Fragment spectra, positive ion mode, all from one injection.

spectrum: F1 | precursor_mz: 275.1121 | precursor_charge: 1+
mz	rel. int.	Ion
57.0332	0.14	C3H5O+
117.0543	0.15	C5H9O3+
159.0649	1.00	C7H11O4+
187.1117	0.02
215.1051	0.02
229.1210	0.03
247.1466	0.03
Best ion formula, uncertain: C12H19O7+. (p = 0.57). tR 9.5 min.
Candidates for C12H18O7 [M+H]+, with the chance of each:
  2,3-diacetyloxypropyl 4-oxopentanoate, CC(=O)CCC(=O)OCC(COC(C)=O)OC(C)=O 0.09
  CC(=O)CCC(=O)OC(COC(C)=O)COC(C)=O (in silico) 0.08
  other 0.83

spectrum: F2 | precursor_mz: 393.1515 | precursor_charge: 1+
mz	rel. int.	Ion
69.0695	0.03	C5H9+
107.0849	0.01	C8H11+
111.1162	0.02	C8H15+
119.0160	0.02
135.0799	0.01	C9H11O+
139.0729	0.01	C6H12NaO2+
149.0232	0.04	C8H5O3+
189.0542	0.01	C11H9O3+
191.1063	0.01	C12H15O2+
193.0494	0.09	C10H9O4+
227.0826	0.01
233.0818	0.01
259.1674	0.01
277.0679	0.15	C12H14NaO6+
278.0713	0.01
311.1652	0.01
375.1419	0.01
393.1517	1.00	C18H26NaO8+ (precursor)
Best ion formula, uncertain: C18H26NaO8+. (p = 0.51). tR 10.1 min.

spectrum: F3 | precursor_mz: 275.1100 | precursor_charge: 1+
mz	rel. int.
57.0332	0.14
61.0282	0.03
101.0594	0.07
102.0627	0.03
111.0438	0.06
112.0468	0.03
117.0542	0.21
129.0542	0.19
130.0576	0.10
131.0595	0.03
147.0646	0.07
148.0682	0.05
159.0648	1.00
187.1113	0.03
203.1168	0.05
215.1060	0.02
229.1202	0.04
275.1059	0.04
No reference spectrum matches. Formula candidates: C10H20NaO7+, score 0.09. Fragments with one fitting formula: 147.0646 C6H11O4+, 117.0542 C5H9O3+, 111.0438 C6H7O2+, 101.0594 C5H9O2+, 57.0332 C3H5O+. tR 9.2 min.

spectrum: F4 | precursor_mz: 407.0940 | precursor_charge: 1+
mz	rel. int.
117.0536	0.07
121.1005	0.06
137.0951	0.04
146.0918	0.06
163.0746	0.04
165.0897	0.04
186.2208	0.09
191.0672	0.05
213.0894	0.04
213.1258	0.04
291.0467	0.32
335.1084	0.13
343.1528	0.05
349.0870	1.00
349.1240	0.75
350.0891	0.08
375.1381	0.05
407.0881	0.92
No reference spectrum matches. No confident formula. Fragments with one fitting formula: 146.0918 C5H12N3O2+, 121.1005 C9H13+. tR 10.4 min.

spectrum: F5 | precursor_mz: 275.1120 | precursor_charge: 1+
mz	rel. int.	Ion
57.0333	0.15	C3H5O+
61.0282	0.02
117.0544	0.16	C5H9O3+
159.0651	1.00	C7H11O4+
215.1062	0.02
215.1429	0.02
229.1207	0.03
229.1567	0.02
247.1481	0.04
257.1133	0.02
257.1524	0.02
Best ion formula, uncertain: C12H19O7+. (p = 0.57). tR 9.6 min.
Candidates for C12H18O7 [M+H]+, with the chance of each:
  2,3-diacetyloxypropyl 4-oxopentanoate, CC(=O)CCC(=O)OCC(COC(C)=O)OC(C)=O 0.09
  CC(=O)CCC(=O)OC(COC(C)=O)COC(C)=O (in silico) 0.08
  other 0.83

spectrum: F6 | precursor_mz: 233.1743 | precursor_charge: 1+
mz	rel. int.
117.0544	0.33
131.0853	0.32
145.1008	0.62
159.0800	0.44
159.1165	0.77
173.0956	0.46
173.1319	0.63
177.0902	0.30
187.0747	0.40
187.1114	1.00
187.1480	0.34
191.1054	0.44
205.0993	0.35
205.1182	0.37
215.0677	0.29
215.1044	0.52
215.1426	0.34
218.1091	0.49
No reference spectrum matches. No confident formula. Fragments with one fitting formula: 117.0544 C5H9O3+. tR 9.4 min.

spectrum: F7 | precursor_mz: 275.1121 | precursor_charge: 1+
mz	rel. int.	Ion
57.0332	0.13	C3H5O+
61.0281	0.02
99.0437	0.02
117.0544	0.15	C5H9O3+
159.0650	1.00	C7H11O4+
247.1452	0.05
Best ion formula, uncertain: C12H19O7+. (p = 0.57). tR 9.8 min.
Candidates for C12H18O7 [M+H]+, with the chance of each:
  2,3-diacetyloxypropyl 4-oxopentanoate, CC(=O)CCC(=O)OCC(COC(C)=O)OC(C)=O 0.09
  CC(=O)CCC(=O)OC(COC(C)=O)COC(C)=O (in silico) 0.08
  other 0.83

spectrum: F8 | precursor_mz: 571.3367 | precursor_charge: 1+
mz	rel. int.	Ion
96.0804	0.19	C6H10N+
133.0646	0.31	C9H9O+
133.1008	0.20	C10H13+
136.1118	0.52	C9H14N+
150.0911	0.65	C9H12NO+
150.1275	0.30	C10H16N+
168.1017	0.36	C9H14NO2+
178.1223	1.00	C11H16NO+
196.1329	0.93	C11H18NO2+
232.1693	0.20	C15H22NO+
250.1800	0.29	C15H24NO2+
300.2316	0.42	C20H30NO+
318.2423	0.77	C20H32NO2+
450.2990	0.43	C29H40NO3+
468.3114	0.26
485.3365	0.21	C29H45N2O4+ loss of C3H2O3
509.3363	0.40	C31H45N2O4+ loss of CH2O3
527.3469	0.97	C31H47N2O5+ loss of CO2
Ion C32H47N2O7+, likely [M+H]+ of C32H46N2O7; structure open. A better scan would help confirm this. (p = 0.84). tR 10.0 min.

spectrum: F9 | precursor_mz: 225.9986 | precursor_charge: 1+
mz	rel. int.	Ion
179.9934	1.00	C8H6NS2+ loss of CH2O2
198.0041	0.06	C8H8NOS2+ loss of CO
207.9883	0.75	C9H6NOS2+ loss of H2O
225.9990	0.27	C9H8NO2S2+ (precursor)
[M+H]+ of C9H7NO2S2, probably 2-(1,3-benzothiazol-2-ylsulfanyl)acetic acid, O=C(O)CSc1nc2ccccc2s1. Class: Benzothiazoles. (p = 0.79). tR 10.6 min.
Candidates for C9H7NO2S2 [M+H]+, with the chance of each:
  2-(1,3-benzothiazol-2-ylsulfanyl)acetic acid, O=C(O)CSc1nc2ccccc2s1 0.79
  other 0.21

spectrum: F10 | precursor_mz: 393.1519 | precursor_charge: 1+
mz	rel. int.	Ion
119.0852	0.01	C9H11+
131.0848	0.01	C10H11+
135.0806	0.02	C9H11O+
149.0230	0.06	C8H5O3+
151.0753	0.01	C9H11O2+
189.0545	0.01	C11H9O3+
193.0492	0.11	C10H9O4+
227.0835	0.01
259.1694	0.02
269.1530	0.02
277.0680	0.15	C12H14NaO6+
295.1873	0.02
311.1638	0.01
313.2000	0.03
315.1602	0.01
329.1741	0.02
375.1891	0.01
393.1518	1.00	C18H26NaO8+ (precursor)
Ion C18H26NaO8+, likely [M+Na]+ of C18H26O8; structure open. Class: Benzene and substituted derivatives. A better scan would help confirm this. (p = 0.87). tR 10.0 min.

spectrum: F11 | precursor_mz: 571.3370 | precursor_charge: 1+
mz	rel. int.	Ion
96.0804	0.19	C6H10N+
133.0647	0.31	C9H9O+
133.1011	0.20	C10H13+
136.1119	0.48	C9H14N+
150.0911	0.62	C9H12NO+
150.1275	0.25	C10H16N+
168.1017	0.32	C9H14NO2+
178.1225	0.95	C11H16NO+
196.1330	1.00	C11H18NO2+
232.1690	0.22	C15H22NO+
250.1799	0.35	C15H24NO2+
300.2318	0.47	C20H30NO+
318.2424	0.79	C20H32NO2+
450.2991	0.46	C29H40NO3+
468.3119	0.19
485.3364	0.19	C29H45N2O4+ loss of C3H2O3
509.3362	0.44	C31H45N2O4+ loss of CH2O3
527.3466	0.92	C31H47N2O5+ loss of CO2
Ion C32H47N2O7+, likely [M+H]+ of C32H46N2O7; structure open. A better scan would help confirm this. (p = 0.81). tR 10.0 min.

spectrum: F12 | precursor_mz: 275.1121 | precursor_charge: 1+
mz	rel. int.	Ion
57.0332	0.16	C3H5O+
61.0281	0.02
99.0436	0.02
117.0542	0.18	C5H9O3+
159.0648	1.00	C7H11O4+
215.1048	0.02
215.1426	0.02
229.1197	0.04
247.1462	0.03
Best ion formula, uncertain: C12H19O7+. (p = 0.57). tR 9.6 min.
Candidates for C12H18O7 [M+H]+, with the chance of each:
  2,3-diacetyloxypropyl 4-oxopentanoate, CC(=O)CCC(=O)OCC(COC(C)=O)OC(C)=O 0.09
  CC(=O)CCC(=O)OC(COC(C)=O)COC(C)=O (in silico) 0.08
  other 0.83

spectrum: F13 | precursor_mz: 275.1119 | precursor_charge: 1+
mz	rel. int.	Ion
57.0332	0.15	C3H5O+
61.0281	0.02
99.0439	0.02
117.0543	0.16	C5H9O3+
159.0649	1.00	C7H11O4+
201.1268	0.02
229.1210	0.03
247.1464	0.03
257.1505	0.02
Best ion formula, uncertain: C12H19O7+. (p = 0.57). tR 9.3 min.
Candidates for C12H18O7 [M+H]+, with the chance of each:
  2,3-diacetyloxypropyl 4-oxopentanoate, CC(=O)CCC(=O)OCC(COC(C)=O)OC(C)=O 0.09
  CC(=O)CCC(=O)OC(COC(C)=O)COC(C)=O (in silico) 0.08
  other 0.83

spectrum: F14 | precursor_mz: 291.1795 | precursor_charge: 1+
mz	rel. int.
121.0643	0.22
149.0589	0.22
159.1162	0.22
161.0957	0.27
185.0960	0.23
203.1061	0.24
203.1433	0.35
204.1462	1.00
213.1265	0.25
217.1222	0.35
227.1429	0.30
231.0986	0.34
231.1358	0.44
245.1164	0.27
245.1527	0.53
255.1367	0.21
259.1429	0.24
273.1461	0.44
The ion is C14H27O6+. This ion alone may not settle the call. tR 9.2 min.

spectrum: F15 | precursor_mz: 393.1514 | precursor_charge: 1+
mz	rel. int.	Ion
69.0696	0.03	C5H9+
109.0638	0.01	C7H9O+
111.1164	0.02	C8H15+
119.0160	0.03
119.0845	0.01	C9H11+
121.0643	0.01	C8H9O+
135.0795	0.02	C9H11O+
139.0727	0.02	C6H12NaO2+
149.0231	0.05	C8H5O3+
149.0953	0.01	C10H13O+
189.0537	0.02	C11H9O3+
193.0493	0.09	C10H9O4+
227.0820	0.01
229.1209	0.01	C15H17O2+
259.1678	0.01
277.0679	0.17	C12H14NaO6+
329.1719	0.01
393.1520	1.00	C18H26NaO8+ (precursor)
Best ion formula, uncertain: C18H26NaO8+. (p = 0.51). tR 10.1 min.

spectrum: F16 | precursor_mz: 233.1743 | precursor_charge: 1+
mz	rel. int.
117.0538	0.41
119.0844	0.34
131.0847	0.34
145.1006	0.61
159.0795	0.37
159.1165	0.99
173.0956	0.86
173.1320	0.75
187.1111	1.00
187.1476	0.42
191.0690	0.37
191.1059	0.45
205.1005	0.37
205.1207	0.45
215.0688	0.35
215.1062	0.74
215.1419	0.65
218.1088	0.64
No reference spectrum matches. No confident formula. Fragments with one fitting formula: 117.0538 C5H9O3+. tR 9.4 min.

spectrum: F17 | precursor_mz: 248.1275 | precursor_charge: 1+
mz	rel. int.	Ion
83.0851	0.18	C6H11+ from *C1CCCCC1
100.1116	0.12	C6H14N+ from *NC1CCCCC1
114.0909	0.05	C6H12NO+
130.0282	0.02
148.0389	1.00	C8H6NO2+
149.0229	0.80	C8H5O3+ from *C(=O)c1ccccc1C(=O)O
230.1169	0.14	C14H16NO2+ loss of H2O
248.1275	0.04	C14H18NO3+ (precursor)
[M+H]+ of C14H17NO3, probably 2-(cyclohexylcarbamoyl)benzoic acid, O=C(O)c1ccccc1C(=O)NC1CCCCC1. Class: Benzene and substituted derivatives. (p = 0.76). tR 9.3 min.
Candidates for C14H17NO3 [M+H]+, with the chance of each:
  2-(cyclohexylcarbamoyl)benzoic acid, O=C(O)c1ccccc1C(=O)NC1CCCCC1 0.76
  other 0.24

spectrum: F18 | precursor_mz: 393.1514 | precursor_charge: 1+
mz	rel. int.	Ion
107.0852	0.01	C8H11+
119.0852	0.01
135.0801	0.01	C9H11O+
139.0735	0.01	C6H12NaO2+
149.0232	0.02	C8H5O3+
151.0747	0.01
157.1000	0.01
161.0965	0.01
173.0948	0.01
193.0494	0.04	C10H9O4+
227.1235	0.01
269.1525	0.01
277.0678	0.24	C12H14NaO6+
278.0717	0.03
329.1721	0.01
347.1861	0.01
375.1791	0.01
393.1513	1.00	C18H26NaO8+ (precursor)
Best ion formula, uncertain: C18H26NaO8+. (p = 0.51). tR 10.2 min.

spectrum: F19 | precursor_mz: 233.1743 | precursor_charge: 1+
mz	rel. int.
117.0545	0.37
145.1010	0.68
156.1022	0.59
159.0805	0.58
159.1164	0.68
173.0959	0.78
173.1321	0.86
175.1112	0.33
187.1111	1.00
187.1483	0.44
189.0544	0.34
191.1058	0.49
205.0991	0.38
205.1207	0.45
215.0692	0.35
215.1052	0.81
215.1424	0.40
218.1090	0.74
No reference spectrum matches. No confident formula. Fragments with one fitting formula: 117.0545 C5H9O3+. tR 9.6 min.

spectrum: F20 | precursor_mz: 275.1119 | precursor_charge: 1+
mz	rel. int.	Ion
57.0332	0.14	C3H5O+
61.0282	0.03
117.0543	0.17	C5H9O3+
159.0649	1.00	C7H11O4+
187.1115	0.02
201.1264	0.02
229.1214	0.03
247.1470	0.03
257.1516	0.03
Best ion formula, uncertain: C12H19O7+. (p = 0.57). tR 9.3 min.
Candidates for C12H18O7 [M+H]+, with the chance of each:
  2,3-diacetyloxypropyl 4-oxopentanoate, CC(=O)CCC(=O)OCC(COC(C)=O)OC(C)=O 0.09
  CC(=O)CCC(=O)OC(COC(C)=O)COC(C)=O (in silico) 0.08
  other 0.83

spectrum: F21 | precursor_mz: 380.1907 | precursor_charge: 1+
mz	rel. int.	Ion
143.0326	0.05	C6H7O4+
149.0230	0.49	C8H5O3+
150.0265	0.12
193.0491	1.00	C10H9O4+
194.0525	0.35
205.1209	0.05	C13H17O2+
237.0734	0.10
334.1674	0.05
335.0748	0.13
336.0767	0.06
345.1655	0.04
362.1599	0.05
362.1949	0.06
[M+NH4]+ of C16H26O9; best candidate, uncertain: CC(O)CC(=O)OC(C)CC(=O)OC(C)CC(=O)OC(C)CC(=O)O. This ion alone may not settle the call. (p = 0.52). tR 9.8 min.

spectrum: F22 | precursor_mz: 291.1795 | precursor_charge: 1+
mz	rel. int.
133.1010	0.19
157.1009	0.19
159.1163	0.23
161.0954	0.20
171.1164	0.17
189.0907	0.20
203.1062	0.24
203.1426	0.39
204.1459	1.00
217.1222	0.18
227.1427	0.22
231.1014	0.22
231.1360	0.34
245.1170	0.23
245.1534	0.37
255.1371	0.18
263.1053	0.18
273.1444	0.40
Best ion formula, uncertain: C14H27O6+. This ion alone may not settle the call. tR 9.2 min.

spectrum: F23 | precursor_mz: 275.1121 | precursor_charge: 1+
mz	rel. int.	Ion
57.0332	0.15	C3H5O+
61.0281	0.02
117.0543	0.18	C5H9O3+
159.0649	1.00	C7H11O4+
229.1214	0.02
247.1474	0.03
Best ion formula, uncertain: C12H19O7+. (p = 0.57). tR 9.5 min.
Candidates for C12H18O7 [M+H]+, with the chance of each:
  2,3-diacetyloxypropyl 4-oxopentanoate, CC(=O)CCC(=O)OCC(COC(C)=O)OC(C)=O 0.09
  CC(=O)CCC(=O)OC(COC(C)=O)COC(C)=O (in silico) 0.08
  other 0.83

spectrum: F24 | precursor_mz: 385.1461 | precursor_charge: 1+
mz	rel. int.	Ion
109.0255	0.03
121.0645	0.03
127.0363	0.05	C4H8NaO3+
195.0625	0.69	C8H12NaO4+
211.1113	0.02
213.0730	0.89	C8H14NaO5+
233.1749	0.02
265.1613	0.02
281.0992	1.00	C12H18NaO6+
293.1542	0.02
299.1096	0.87	C12H20NaO7+ loss of C4H6O2
306.1668	0.04
307.1700	0.03
320.1827	0.38
321.1857	0.17
339.1958	0.03
367.1563	0.03
385.1443	0.61	C16H26NaO9+ (precursor)
[M+Na]+ of C16H26O9, probably CC(O)CC(=O)OC(C)CC(=O)OC(C)CC(=O)OC(C)CC(=O)O. Class: Carboxylic acids and derivatives. (p = 0.77). tR 9.6 min.
Candidates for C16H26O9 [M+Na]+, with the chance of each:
  CC(O)CC(=O)OC(C)CC(=O)OC(C)CC(=O)OC(C)CC(=O)O 0.77
  other 0.23

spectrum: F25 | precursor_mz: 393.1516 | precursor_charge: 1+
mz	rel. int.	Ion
135.0798	0.02	C9H11O+
145.1010	0.02	C11H13+
149.0232	0.06	C8H5O3+
161.0961	0.02	C11H13O+
187.1115	0.02	C13H15O+
189.0547	0.02	C11H9O3+
189.0907	0.02	C12H13O2+
193.0495	0.14	C10H9O4+
227.1070	0.02	C15H15O2+
259.1328	0.02	C16H19O3+
259.1687	0.01
269.1531	0.02
277.0675	0.11	C12H14NaO6+
295.1897	0.03
313.1978	0.03
315.1585	0.02
329.1734	0.02
393.1518	1.00	C18H26NaO8+ (precursor)
Ion C18H26NaO8+, likely [M+Na]+ of C18H26O8; structure open. Class: Benzene and substituted derivatives. A better scan would help confirm this. (p = 0.88). tR 9.9 min.

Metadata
Source given for the study: environmental samples
MS platform: Q Exactive
Preparation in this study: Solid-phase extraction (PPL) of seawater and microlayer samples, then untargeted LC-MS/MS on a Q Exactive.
Extract: solid-phase extraction (PPL)
Setting: seaspray mesocosm
Material: dissolved organic matter
Dataset: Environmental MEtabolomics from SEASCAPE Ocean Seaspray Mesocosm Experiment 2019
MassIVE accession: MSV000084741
